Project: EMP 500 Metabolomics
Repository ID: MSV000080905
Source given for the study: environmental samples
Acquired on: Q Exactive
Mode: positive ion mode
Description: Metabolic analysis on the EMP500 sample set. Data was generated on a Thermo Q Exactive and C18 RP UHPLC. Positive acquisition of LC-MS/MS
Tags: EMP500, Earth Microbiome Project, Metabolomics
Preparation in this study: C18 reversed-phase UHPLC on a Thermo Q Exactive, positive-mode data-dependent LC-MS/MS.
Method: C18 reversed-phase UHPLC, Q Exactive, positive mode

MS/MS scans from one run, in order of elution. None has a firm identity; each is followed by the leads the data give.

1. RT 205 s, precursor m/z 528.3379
  59.050|74 (C3H7O+)
  86.097|6
  89.060|5 (C4H9O2+)
  103.075|15 (C5H11O2+)
  117.091|7 (C6H13O2+)
  131.070|100 (C6H11O3+)
  133.087|2
  189.112|5 (C9H17O4+)
Result: Likely formula C24H46O11 ([M+NH4]+, ion C24H50NO11+).

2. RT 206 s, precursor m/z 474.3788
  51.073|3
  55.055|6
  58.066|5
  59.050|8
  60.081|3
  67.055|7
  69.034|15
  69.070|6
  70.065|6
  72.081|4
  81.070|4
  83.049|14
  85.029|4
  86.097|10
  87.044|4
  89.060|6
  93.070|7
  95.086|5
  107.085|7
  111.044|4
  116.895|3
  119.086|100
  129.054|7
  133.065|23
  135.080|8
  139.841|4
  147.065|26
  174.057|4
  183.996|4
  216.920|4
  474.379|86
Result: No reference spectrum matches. Candidate ion formulas, none certain: C26H52NO6+ (97% of fragment height). Under C26H52NO6+: main product ions: 147.065 C6H11O4+, 135.080 C9H11O+, 133.065 C9H9O+, 129.054 C6H9O3+, 119.086 C9H11+, 111.044 C6H7O2+, 107.085 C8H11+, 95.086 C7H11+, 93.070 C7H9+, 87.044 C4H7O2+, 83.049 C5H7O+, 69.070 C5H9+, 69.034 C4H5O+, 67.055 C5H7+, 59.050 C3H7O+, 55.055 C4H7+.

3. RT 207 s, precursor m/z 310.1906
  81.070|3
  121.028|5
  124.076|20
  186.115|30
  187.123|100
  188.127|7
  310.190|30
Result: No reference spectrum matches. Candidate ion formulas, none certain: C19H24N3O+ (79% of fragment height). If right, neutral C19H23N3O, [M+H]+. Under C19H24N3O+: fragment formulas: 187.123 C12H15N2+, 124.076 C7H10NO+.

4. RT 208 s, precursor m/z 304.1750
  58.066|4
  67.055|3
  69.034|3
  69.070|5 (C5H9+)
  81.070|13 (C6H9+)
  83.086|3
  91.054|21 (C7H7+)
  93.070|3
  95.085|10 (C7H11+)
  97.065|4
  105.071|4
  107.086|14 (C8H11+)
  109.101|4 (C8H13+)
  113.060|100 (C6H9O2+)
  114.064|3
  135.081|11 (C9H11O+)
  145.101|3
  163.075|14 (C10H11O2+)
  167.107|19 (C10H15O2+)
  182.073|6
  195.102|4
  208.096|4 (C11H14NO3+ (loss of C3H12O3))
  212.238|13
  217.042|51
  218.046|41
  219.039|59
  227.128|12 (C12H19O4+ (loss of C2H7NO2))
  255.122|4
  286.274|4
  287.165|4
Result: Tentatively C=C(C)C(=O)OCCOCCOCCOC(=O)C(=C)C (C14H22O6, [M+NH4]+).
Ranked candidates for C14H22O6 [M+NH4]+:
  C=C(C)C(=O)OCCOCCOCCOC(=O)C(=C)C: 68%
  not listed: 32%

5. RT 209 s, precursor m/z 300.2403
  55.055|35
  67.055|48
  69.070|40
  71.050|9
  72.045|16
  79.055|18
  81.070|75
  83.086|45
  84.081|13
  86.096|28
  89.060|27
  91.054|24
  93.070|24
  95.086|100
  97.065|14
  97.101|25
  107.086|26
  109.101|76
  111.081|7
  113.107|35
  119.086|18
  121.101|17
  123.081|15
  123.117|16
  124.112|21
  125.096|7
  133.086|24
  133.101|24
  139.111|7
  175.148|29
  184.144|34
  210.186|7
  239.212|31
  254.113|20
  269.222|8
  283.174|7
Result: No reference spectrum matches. No formula scored well. By mass alone: 133.101 C10H13+, 124.112 C8H14N+, 123.117 C9H15+, 121.101 C9H13+, 119.086 C9H11+, 113.107 C6H13N2+, 109.101 C8H13+, 107.086 C8H11+, 97.101 C7H13+, 97.065 C6H9O+, 95.086 C7H11+, 93.070 C7H9+, 91.054 C7H7+, 89.060 C4H9O2+, 86.096 C5H12N+, 84.081 C5H10N+, 83.086 C6H11+, 81.070 C6H9+, 79.055 C6H7+, 72.045 C3H6NO+, 71.050 C4H7O+, 69.070 C5H9+, 67.055 C5H7+, 55.055 C4H7+.

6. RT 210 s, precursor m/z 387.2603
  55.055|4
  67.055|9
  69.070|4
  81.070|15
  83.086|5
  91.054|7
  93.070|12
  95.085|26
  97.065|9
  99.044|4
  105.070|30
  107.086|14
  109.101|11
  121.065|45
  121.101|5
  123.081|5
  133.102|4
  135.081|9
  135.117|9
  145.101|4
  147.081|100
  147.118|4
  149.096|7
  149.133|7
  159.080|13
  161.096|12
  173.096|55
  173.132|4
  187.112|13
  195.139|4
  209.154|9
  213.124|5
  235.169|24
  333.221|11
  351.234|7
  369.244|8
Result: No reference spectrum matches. Candidate ion formulas, none certain: C18H35N4O5+ (93% of fragment height). By mass alone: 149.133 C11H17+, 149.096 C10H13O+, 135.117 C10H15+, 135.081 C9H11O+, 121.065 C8H9O+, 109.101 C8H13+, 107.086 C8H11+, 105.070 C8H9+, 97.065 C6H9O+, 95.085 C7H11+, 93.070 C7H9+, 91.054 C7H7+, 81.070 C6H9+, 67.055 C5H7+.

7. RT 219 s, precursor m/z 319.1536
  57.070|8 (C4H9+)
  67.055|3
  81.070|7 (C6H9+)
  93.070|5 (C7H9+)
  95.086|6 (C7H11+)
  97.065|3
  105.070|7 (C8H9+)
  107.086|8 (C8H11+)
  109.065|10 (C7H9O+)
  111.081|10 (C7H11O+)
  113.060|8 (C6H9O2+)
  117.070|3
  121.065|7 (C8H9O+)
  123.081|3
  127.112|3
  135.081|33 (C9H11O+)
  148.076|100
  150.092|27
  191.107|6 (C12H15O2+)
  197.081|38 (C10H13O4+)
  205.086|12 (C12H13O3+)
  211.076|3
  213.091|5 (C14H13O2+)
  221.081|7 (C12H13O4+ (loss of C6H10O))
  227.108|7 (C15H15O2+ (loss of C3H8O3))
  229.086|6 (C14H13O3+ (loss of C4H10O2))
  235.097|32 (C13H15O4+ (loss of C5H8O))
  236.102|3
  237.112|31 (C13H17O4+ (loss of C5H6O))
  244.110|3
  245.118|7 (C15H17O3+ (loss of C3H6O2))
  259.133|5 (C16H19O3+ (loss of C2H4O2))
  261.112|12 (C15H17O4+ (loss of C3H6O))
  291.123|10 (C16H19O5+ (loss of C2H4))
  302.175|6
  319.158|3 (C18H23O5+ (precursor))
Result: Likely formula C18H22O5 ([M+H]+, ion C18H23O5+).

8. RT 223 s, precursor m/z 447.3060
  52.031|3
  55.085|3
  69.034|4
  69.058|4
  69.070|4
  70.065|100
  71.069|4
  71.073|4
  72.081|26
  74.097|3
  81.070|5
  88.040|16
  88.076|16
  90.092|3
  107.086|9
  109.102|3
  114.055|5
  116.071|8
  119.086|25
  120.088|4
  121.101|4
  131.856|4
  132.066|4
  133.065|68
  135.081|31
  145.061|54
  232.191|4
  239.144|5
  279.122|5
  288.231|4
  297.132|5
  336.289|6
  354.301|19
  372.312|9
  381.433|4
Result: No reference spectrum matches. Candidate ion formulas, none certain: C22H43N2O7+ (92% of fragment height). By mass alone: 145.061 C5H9N2O3+, 135.081 C9H11O+, 119.086 C9H11+, 116.071 C5H10NO2+, 114.055 C5H8NO2+, 107.086 C8H11+, 88.076 C4H10NO+, 88.040 C3H6NO2+, 81.070 C6H9+, 72.081 C4H10N+, 70.065 C4H8N+.
